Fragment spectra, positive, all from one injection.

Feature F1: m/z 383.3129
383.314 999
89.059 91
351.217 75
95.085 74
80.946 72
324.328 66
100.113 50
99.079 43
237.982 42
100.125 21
No annotation. Eluted at 1337 s.

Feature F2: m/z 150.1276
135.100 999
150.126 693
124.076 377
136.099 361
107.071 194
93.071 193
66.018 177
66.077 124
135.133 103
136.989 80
No confident match or formula. Eluted at 1366 s.

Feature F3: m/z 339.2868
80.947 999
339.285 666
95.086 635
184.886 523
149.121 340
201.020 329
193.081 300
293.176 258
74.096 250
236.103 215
Unassigned. Eluted at 1342 s.

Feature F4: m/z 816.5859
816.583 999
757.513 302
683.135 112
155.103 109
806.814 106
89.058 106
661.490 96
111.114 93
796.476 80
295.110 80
Best ion formula, uncertain: C46H84NNaO7P+. This ion alone may not settle the call. Eluted at 1315 s.

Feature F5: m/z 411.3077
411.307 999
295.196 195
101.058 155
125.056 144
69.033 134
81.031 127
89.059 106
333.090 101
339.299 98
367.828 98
No confident match or formula. Eluted at 1321 s.

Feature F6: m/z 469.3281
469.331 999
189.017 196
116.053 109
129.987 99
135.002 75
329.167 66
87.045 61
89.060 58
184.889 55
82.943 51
Best ion formula, uncertain: C28H46NaO4+. Eluted at 1323 s.

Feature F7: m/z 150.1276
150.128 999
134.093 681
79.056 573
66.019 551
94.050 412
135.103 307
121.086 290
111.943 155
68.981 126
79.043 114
Best ion formula, uncertain: C10H16N+. Some main peaks are unassigned, so the spectrum may be mixed. Eluted at 1337 s.

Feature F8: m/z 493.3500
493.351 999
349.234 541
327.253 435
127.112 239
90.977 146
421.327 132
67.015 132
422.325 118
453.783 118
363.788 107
Best ion formula, uncertain: C27H50NaO6+. Eluted at 1339 s.

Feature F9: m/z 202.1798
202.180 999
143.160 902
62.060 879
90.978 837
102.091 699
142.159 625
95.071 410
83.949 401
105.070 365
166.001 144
Best ion formula, uncertain: C11H24NO2+. Eluted at 1351 s.

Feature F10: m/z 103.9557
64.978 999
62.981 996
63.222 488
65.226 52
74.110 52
Reads as inorganic or metal-containing ion. Eluted at 1369 s.

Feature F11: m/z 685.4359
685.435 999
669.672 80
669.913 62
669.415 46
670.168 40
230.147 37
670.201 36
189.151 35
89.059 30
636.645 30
No confident match or formula. Eluted at 1320 s.

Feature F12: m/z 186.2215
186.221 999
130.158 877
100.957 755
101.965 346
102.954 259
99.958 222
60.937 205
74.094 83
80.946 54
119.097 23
Ion formula C12H28N+; adduct and structure open. This scan alone may not settle the call. Eluted at 1325 s.

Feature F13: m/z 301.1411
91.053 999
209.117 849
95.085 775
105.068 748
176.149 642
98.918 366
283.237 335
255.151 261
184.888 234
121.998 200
Best ion formula, uncertain: C16H22NaO4+. Eluted at 1355 s.

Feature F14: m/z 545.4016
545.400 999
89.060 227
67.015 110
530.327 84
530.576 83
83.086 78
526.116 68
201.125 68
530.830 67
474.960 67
Best ion formula, uncertain: C28H58NaO8+. This ion alone may not settle the call. Eluted at 1315 s.

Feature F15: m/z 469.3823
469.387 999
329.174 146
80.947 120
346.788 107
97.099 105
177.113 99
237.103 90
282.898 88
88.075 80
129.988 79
No annotation. Eluted at 1361 s.

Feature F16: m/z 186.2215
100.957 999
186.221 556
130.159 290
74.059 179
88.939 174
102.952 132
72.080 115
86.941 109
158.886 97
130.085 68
Ion formula C12H28N+; adduct and structure open. Some main peaks are unassigned, so the spectrum may be mixed. Eluted at 1356 s.

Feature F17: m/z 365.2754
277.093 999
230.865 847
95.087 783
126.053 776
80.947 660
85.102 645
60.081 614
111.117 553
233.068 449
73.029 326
Not annotated. Eluted at 1353 s.

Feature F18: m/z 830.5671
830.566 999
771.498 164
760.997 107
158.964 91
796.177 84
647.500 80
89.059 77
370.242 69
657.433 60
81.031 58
Best ion formula, uncertain: C46H82NNaO8P+. Eluted at 1334 s.

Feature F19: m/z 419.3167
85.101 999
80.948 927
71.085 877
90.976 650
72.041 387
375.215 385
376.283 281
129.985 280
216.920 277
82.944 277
Best ion formula, uncertain: C26H43O4+. This scan alone may not settle the call. Some main peaks are unassigned, so the spectrum may be mixed. Eluted at 1312 s.

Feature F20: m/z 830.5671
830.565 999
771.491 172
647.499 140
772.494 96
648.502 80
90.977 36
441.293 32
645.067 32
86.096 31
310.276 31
Probably PC 38:5, C46H82NO8P, as [M+Na]+. Eluted at 1363 s.
Assigned peaks: 830.565 = C46H82NNaO8P+ (precursor) | 771.491 = C43H73NaO8P+ | 86.096 = C5H12N+

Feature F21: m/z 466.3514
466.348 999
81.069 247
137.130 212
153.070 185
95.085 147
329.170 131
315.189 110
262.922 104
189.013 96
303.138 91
No confident match or formula. Eluted at 1323 s.

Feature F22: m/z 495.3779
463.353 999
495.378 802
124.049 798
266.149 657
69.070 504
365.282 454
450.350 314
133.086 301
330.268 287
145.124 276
Precursor loses CH4O to 463.353. Eluted at 1359 s.

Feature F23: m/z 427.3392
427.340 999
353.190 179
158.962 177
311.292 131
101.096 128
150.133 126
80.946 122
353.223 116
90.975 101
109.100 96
No confident match or formula. Eluted at 1329 s.

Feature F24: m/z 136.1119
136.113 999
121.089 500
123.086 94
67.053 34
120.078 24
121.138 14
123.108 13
Ion formula C9H14N+; adduct and structure open. This scan alone may not settle the call. Eluted at 1331 s.
Candidates, with the chance of each: Trimethylphenylammonium, C[N+](C)(C)c1ccccc1 as [M]+: 0.26 | N,N,4-trimethylaniline, Cc1ccc(N(C)C)cc1 as [M+H]+: 0.04 | none of these: 0.70
Assigned peaks: 136.113 = C9H14N+ (precursor) | 121.089 = C8H11N+•

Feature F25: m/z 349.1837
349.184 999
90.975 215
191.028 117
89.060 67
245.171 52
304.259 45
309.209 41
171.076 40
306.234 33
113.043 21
Not annotated. Eluted at 1334 s.

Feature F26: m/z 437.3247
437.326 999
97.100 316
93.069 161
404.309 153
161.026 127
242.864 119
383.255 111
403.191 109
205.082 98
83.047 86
Unknown. Eluted at 1358 s.

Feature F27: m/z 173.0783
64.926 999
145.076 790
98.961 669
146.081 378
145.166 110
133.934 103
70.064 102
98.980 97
No confident match or formula. Eluted at 1369 s.

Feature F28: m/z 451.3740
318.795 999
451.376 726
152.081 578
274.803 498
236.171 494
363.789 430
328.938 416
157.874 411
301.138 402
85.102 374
Unknown. Eluted at 1312 s.

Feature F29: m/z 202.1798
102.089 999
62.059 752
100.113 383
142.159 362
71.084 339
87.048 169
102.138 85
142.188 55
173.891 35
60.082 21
Ion formula C11H24NO2+; adduct and structure open. This scan alone may not settle the call. Eluted at 1320 s.

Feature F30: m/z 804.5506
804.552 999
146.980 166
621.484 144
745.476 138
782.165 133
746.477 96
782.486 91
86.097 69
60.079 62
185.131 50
Ion formula C44H80NNaO8P+; adduct and structure open. Eluted at 1328 s.

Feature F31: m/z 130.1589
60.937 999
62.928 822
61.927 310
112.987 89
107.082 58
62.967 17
Ion formula C8H20N+; adduct and structure open. May be an in-source fragment. Some main peaks are unassigned, so the spectrum may be mixed. Eluted at 1353 s.

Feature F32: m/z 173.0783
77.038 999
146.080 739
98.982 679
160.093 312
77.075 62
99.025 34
Unassigned. Eluted at 1339 s.

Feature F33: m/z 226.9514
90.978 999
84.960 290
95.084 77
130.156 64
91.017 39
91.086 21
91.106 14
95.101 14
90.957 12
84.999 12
Reads as inorganic or metal-containing ion. Eluted at 1326 s.

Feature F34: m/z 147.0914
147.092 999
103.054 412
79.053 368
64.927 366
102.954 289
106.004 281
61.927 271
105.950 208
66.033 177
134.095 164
[M+H]+ of C9H10N2; best candidate, uncertain: Dimethylbenzimidazole, Cc1cc2nc[nH]c2cc1C. Eluted at 1364 s.

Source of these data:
Organism or sample type: Homo sapiens
Acquired on: 6540 Q-TOF LC/MS
Material: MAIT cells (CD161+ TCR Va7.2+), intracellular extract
Time: 16 h
Treatment: IL-12/IL-18 cytokines
Title: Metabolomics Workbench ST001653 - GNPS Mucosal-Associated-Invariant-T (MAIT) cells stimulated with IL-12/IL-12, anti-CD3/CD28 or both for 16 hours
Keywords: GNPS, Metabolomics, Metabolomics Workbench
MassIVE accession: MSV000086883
